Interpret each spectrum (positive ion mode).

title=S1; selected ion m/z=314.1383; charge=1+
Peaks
	268.0965 (int. 100) = C16H14NO3+ (C2H6O lost)
	286.1071 (int. 47) = C16H16NO4+ (C2H4 lost)
	268.9111 (int. 22)
	84.9597 (int. 14)
	250.9014 (int. 13)
	269.1003 (int. 12)
	224.9215 (int. 8)
	212.9215 (int. 4)
	267.9294 (int. 4)
	194.9115 (int. 3)
	192.9107 (int. 3)
	232.9273 (int. 3)
	242.9330 (int. 3)
	287.1093 (int. 3)
	314.1401 (int. 2) = precursor
	206.9103 (int. 2)
	222.9086 (int. 2)
$$$$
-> Likely Coumarin 314, CCOC(=O)c1cc2cc3c4c(c2oc1=O)CCCN4CCC3 or a close isomer (C18H19NO4, [M+H]+). Likely class: Coumarins and derivatives. Estimated probability 0.78. Eluted at 6.5 min.
Structure candidates for C18H19NO4 [M+H]+, most likely first: Coumarin 314, CCOC(=O)c1cc2cc3c4c(c2oc1=O)CCCN4CCC3 43% | not listed 57%

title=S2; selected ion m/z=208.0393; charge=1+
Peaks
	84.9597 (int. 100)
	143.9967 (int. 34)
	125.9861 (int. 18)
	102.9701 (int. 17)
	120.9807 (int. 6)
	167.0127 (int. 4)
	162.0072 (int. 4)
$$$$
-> Likely calcium adduct ion: CaC7H10N3O2+. Estimated probability 0.80. Eluted at 6.5 min.

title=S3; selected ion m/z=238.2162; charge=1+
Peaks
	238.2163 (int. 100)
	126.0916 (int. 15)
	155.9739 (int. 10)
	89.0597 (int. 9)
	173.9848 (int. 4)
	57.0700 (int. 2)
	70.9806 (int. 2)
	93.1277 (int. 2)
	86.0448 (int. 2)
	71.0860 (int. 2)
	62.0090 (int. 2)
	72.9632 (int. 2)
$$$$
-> Tentative composition C15H28NO+. Eluted at 6.5 min.

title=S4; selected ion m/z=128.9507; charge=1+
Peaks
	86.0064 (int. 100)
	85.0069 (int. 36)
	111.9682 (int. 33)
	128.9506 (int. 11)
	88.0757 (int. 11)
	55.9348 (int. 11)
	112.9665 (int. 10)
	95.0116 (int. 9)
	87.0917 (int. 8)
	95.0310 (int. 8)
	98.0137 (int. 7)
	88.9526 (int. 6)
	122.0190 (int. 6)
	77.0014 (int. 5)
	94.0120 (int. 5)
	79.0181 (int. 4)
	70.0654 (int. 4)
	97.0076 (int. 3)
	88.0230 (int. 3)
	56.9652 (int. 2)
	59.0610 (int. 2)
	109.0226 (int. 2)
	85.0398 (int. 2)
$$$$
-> Tentative composition C2H3Cl2O2+. This spectrum alone may not be enough to confirm it. Some main peaks are unassigned, so the spectrum may be mixed. Eluted at 6.6 min.

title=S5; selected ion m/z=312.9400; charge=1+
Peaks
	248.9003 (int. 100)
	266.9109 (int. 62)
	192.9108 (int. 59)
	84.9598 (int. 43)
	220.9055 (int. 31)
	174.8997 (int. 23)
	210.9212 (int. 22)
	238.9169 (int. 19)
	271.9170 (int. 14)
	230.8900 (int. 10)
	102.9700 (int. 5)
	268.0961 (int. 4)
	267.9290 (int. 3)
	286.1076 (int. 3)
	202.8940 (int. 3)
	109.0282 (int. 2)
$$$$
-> Likely inorganic or metal-containing ion. Estimated probability 0.80. Eluted at 6.5 min.

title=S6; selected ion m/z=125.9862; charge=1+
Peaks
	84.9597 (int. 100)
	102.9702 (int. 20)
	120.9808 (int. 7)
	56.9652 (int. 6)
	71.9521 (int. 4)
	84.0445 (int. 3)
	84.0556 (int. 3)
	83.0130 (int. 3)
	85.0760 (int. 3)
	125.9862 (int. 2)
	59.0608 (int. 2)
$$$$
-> Likely calcium adduct ion: CaC3H4NO2+. Estimated probability 0.65. Eluted at 6.5 min.

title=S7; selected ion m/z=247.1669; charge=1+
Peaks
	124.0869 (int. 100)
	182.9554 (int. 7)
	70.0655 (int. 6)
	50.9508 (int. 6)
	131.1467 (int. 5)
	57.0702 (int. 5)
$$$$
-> Possibly a dimer of the ion at 124.0869. Eluted at 6.5 min.

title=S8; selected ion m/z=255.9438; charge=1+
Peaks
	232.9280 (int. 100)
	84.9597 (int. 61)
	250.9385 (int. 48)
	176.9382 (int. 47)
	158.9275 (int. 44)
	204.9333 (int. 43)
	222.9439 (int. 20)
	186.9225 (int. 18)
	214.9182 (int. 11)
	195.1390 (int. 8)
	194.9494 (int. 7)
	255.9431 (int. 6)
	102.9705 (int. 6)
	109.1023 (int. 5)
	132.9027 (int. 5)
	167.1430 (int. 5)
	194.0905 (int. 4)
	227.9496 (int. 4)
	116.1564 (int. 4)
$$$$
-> Likely inorganic or metal-containing ion. Estimated probability 0.80. Eluted at 6.5 min.

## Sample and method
Mass spectrometer: Q Exactive
Run type: blank
Method: C18 RP-UHPLC positive, Q Exactive
Data set: cheese cultures - Jan 2018
MassIVE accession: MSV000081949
